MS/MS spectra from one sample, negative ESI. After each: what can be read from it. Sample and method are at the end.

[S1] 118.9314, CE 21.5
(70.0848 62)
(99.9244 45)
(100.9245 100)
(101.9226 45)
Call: Likely inorganic or metal-containing ion. Confidence 0.80. The spectrum may be mixed. It comes off at 305 s.

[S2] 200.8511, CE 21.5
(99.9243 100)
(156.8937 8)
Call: Likely inorganic or metal-containing ion. A better scan would help confirm this. Confidence 0.78. The spectrum may be mixed. It comes off at 305 s.

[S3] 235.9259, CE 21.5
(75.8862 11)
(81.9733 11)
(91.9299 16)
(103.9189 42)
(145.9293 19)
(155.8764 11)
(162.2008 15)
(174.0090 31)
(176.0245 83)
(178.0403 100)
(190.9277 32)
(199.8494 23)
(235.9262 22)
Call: Likely inorganic or metal-containing ion. Confidence 0.80. It comes off at 305 s.

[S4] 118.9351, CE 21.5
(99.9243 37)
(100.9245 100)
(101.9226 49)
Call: Likely inorganic or metal-containing ion. A better scan would help confirm this. Confidence 0.78. The spectrum may be mixed. It comes off at 307 s.

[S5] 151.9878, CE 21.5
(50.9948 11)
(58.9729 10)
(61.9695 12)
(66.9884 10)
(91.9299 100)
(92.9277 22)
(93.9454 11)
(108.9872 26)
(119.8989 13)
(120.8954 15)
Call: Likely inorganic or metal-containing ion. Confidence 0.80. It comes off at 306 s.

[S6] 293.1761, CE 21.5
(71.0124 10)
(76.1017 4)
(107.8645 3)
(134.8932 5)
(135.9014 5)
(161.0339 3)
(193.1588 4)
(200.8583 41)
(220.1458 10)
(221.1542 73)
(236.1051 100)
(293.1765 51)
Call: Composition C17H25O4-; not identified further. A better scan would help confirm this. Confidence 0.97. It comes off at 305 s.
Peaks: 293.1765: C17H25O4- (precursor); 236.1051: C13H16O4-•; 221.1542: C14H21O2- (C3H4O2 lost)

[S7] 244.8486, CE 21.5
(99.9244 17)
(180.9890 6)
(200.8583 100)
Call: Likely inorganic or metal-containing ion. A better scan would help confirm this. Confidence 0.78. It comes off at 307 s.

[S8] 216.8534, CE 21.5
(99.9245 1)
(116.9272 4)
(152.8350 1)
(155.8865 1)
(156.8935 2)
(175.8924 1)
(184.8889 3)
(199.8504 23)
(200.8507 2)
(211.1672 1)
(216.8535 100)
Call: Likely inorganic or metal-containing ion. Confidence 0.80. It comes off at 305 s.

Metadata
Species: Solanum lycopersicum
MS platform: Thermo Q Exactive Plus Orbitrap
Extract: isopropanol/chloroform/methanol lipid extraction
Strain: Moneymaker
Material: roots
Treatment: control (no waterlogging)
Method: C30 reversed phase, negative mode
Sample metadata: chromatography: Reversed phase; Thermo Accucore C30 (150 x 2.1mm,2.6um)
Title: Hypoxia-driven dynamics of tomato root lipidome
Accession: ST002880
